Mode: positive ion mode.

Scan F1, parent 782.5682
478.4233 ... 411 C30H56NO3+, 479.4294 ... 130, 496.3932 ... 1000 C29H55NO3P+, 497.3921 ... 334 C26H58O6P+, 498.3897 ... 48, 502.4272 ... 53 C32H56NO3+, 526.3690 ... 784, 527.3701 ... 277, 528.3586 ... 93, 544.3624 ... 176, 545.3545 ... 75, 598.5853 ... 136, 599.5986 ... 354, 600.5932 ... 139, 722.6141 ... 142, 723.6218 ... 272, 724.6147 ... 113, 725.6038 ... 81
-> Tentatively the lipid PC 36:4 (C44H80NO8P, [M+H]+). This scan alone may not settle the call. RT 12.9 min.

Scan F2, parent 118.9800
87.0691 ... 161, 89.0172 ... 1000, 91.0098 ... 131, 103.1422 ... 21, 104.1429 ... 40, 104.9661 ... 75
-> Likely inorganic or metal-containing ion. This scan alone may not settle the call. RT 12.9 min.

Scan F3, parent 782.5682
478.4045 ... 457 C26H57NO4P+, 479.4100 ... 114, 496.4004 ... 1000 C29H54NO5+, 497.3868 ... 339, 498.3694 ... 52 C28H53NO4P+, 502.4236 ... 57 C32H56NO3+, 526.3599 ... 844, 527.3655 ... 317, 528.3669 ... 83, 544.3652 ... 217, 545.3619 ... 79 C29H54O7P+, 598.5456 ... 177, 599.5938 ... 352, 600.5693 ... 135 C40H74NO2+, 722.6066 ... 151, 723.5980 ... 293, 724.6065 ... 132, 725.6152 ... 69
-> Tentatively the lipid PC 36:4 (C44H80NO8P, [M+H]+). This scan alone may not settle the call. RT 12.9 min.

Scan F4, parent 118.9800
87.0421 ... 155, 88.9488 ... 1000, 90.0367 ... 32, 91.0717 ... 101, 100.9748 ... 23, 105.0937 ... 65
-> Likely inorganic or metal-containing ion. RT 12.9 min.

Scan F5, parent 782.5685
478.3528 ... 413 C28H48NO5+, 479.3657 ... 103 C29H52O3P+, 496.3499 ... 1000, 497.3396 ... 299 C28H50O5P+, 502.3788 ... 53, 526.2931 ... 748 C27H45NO7P+, 527.2839 ... 262, 528.3061 ... 87 C27H47NO7P+, 544.3154 ... 185, 545.3235 ... 68 C28H50O8P+, 598.5467 ... 196, 599.5369 ... 357, 600.5255 ... 144, 601.5559 ... 45 C40H73O3+, 722.5696 ... 189, 723.5518 ... 305, 724.5480 ... 126, 725.5672 ... 98
-> Tentatively the lipid PC 36:4 (C44H80NO8P, [M+H]+). RT 12.9 min.

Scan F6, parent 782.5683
478.4111 ... 441, 479.3976 ... 126, 496.3977 ... 1000 C29H54NO5+, 497.3843 ... 312, 502.4035 ... 73 C28H57NO4P+, 526.3462 ... 875 C25H53NO8P+, 527.3617 ... 291, 528.3529 ... 76, 544.3588 ... 198, 545.3994 ... 84, 597.6068 ... 58, 598.5588 ... 253 C40H72NO2+, 599.5547 ... 425 C37H76O3P+, 600.5661 ... 150, 722.6230 ... 243, 723.5955 ... 367, 724.6076 ... 141, 725.5886 ... 96
-> Tentatively the lipid PC 36:4 (C44H80NO8P, [M+H]+). This scan alone may not settle the call. RT 12.9 min.

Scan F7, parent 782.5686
478.4101 ... 417, 479.3943 ... 123, 496.3704 ... 1000, 497.3604 ... 327 C25H54O7P+, 502.3538 ... 95, 526.3424 ... 793, 527.3380 ... 283, 528.3532 ... 78, 544.3447 ... 206 C28H51NO7P+, 545.3564 ... 78 C29H54O7P+, 597.5475 ... 81, 598.5450 ... 446, 599.5601 ... 543 C37H75O5+, 600.5556 ... 162, 722.6066 ... 391, 723.5588 ... 464, 724.5575 ... 165 C42H79NO6P+, 725.5790 ... 99
-> Tentatively the lipid PC 36:4 (C44H80NO8P, [M+H]+). This scan alone may not settle the call. RT 13.0 min.

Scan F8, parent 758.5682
478.4017 ... 361 C26H57NO4P+, 479.4227 ... 119 C27H60O4P+, 494.3853 ... 21, 496.3799 ... 1000, 497.3856 ... 286, 498.3962 ... 45 C25H57NO6P+, 502.3855 ... 721, 503.3672 ... 213, 504.3634 ... 56, 520.3435 ... 176 C26H51NO7P+, 521.3471 ... 69, 574.5471 ... 27, 575.5566 ... 225 C35H76O3P+, 576.5605 ... 116, 577.5928 ... 26, 698.6024 ... 34, 699.6011 ... 22
-> Tentatively the lipid PC 34:2 (C42H80NO8P, [M+H]+). This scan alone may not settle the call. RT 13.0 min.

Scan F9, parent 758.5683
443.3984 ... 24, 478.4189 ... 377, 479.4252 ... 111, 495.7791 ... 31, 496.4318 ... 1000, 497.4006 ... 306, 498.4384 ... 46, 502.3885 ... 706, 503.3705 ... 224, 504.3687 ... 54, 520.3691 ... 169, 521.3549 ... 58, 522.3684 ... 21, 575.5794 ... 231 C39H75O2+, 576.5746 ... 92 C38H74NO2+, 577.5548 ... 22, 698.6130 ... 27, 699.5695 ... 27
-> Probably PC 34:2, C42H80NO8P, as [M+H]+. This scan alone may not settle the call. RT 13.1 min.

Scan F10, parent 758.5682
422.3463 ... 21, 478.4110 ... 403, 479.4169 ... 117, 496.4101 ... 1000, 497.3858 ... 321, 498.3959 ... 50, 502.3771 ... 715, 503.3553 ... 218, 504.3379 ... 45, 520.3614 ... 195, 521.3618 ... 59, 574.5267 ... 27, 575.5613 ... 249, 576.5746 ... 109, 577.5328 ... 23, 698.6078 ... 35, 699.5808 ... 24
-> Tentative composition C42H81NO8P+. This scan alone may not settle the call. RT 13.1 min.

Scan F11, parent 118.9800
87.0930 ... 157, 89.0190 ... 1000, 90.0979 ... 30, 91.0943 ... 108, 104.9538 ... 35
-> Likely inorganic or metal-containing ion. This scan alone may not settle the call. RT 13.1 min.

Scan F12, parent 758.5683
422.3766 ... 23, 478.4008 ... 382 C26H57NO4P+, 479.3791 ... 119, 496.3889 ... 1000, 497.3543 ... 317, 498.3668 ... 54, 502.3628 ... 706 C27H53NO5P+, 503.3447 ... 246, 504.3300 ... 53, 520.3644 ... 189, 521.3429 ... 57, 574.6095 ... 30, 575.5594 ... 253, 576.5655 ... 110, 577.5427 ... 23, 698.5960 ... 28
-> Tentatively the lipid PC 34:2 (C42H80NO8P, [M+H]+). This scan alone may not settle the call. RT 13.1 min.

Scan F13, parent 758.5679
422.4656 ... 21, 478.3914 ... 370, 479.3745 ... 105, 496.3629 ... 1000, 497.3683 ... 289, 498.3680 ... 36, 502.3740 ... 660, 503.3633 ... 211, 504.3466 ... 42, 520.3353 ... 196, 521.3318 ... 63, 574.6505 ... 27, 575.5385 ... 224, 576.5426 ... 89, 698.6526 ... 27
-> Ion formula C42H81NO8P+; adduct and structure open. This scan alone may not settle the call. RT 13.1 min.

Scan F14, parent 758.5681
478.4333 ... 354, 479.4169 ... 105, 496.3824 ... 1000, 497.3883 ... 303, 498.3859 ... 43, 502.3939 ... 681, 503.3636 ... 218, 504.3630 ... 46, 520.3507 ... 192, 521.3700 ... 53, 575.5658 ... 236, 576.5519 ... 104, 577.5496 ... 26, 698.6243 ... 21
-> Tentative composition C42H81NO8P+. This scan alone may not settle the call. RT 13.1 min.

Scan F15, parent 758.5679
422.4684 ... 21, 478.4101 ... 385, 479.4031 ... 115, 496.3762 ... 1000 C25H55NO6P+, 497.3762 ... 325 C29H54O4P+, 498.3674 ... 37, 502.3661 ... 683 C27H53NO5P+, 503.3719 ... 235, 504.3561 ... 38, 520.3454 ... 173, 521.3318 ... 69, 574.5204 ... 25, 575.6038 ... 225, 576.5527 ... 109, 577.5822 ... 26, 698.6118 ... 22
-> Tentatively the lipid PC 34:2 (C42H80NO8P, [M+H]+). This scan alone may not settle the call. RT 13.1 min.

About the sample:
Sample origin: Homo sapiens
Instrument: LTQ Orbitrap Velos (Thermo Scientific)
Preparation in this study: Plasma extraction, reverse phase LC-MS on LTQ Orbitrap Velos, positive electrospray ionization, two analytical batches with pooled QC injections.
Study design: Untargeted metabolomics of maternal plasma to study metabolic changes across the three trimesters of pregnancy. Runs are individual plasma samples and pooled QC injections acquired in two batches in positive mode.
Material: maternal plasma
Dataset: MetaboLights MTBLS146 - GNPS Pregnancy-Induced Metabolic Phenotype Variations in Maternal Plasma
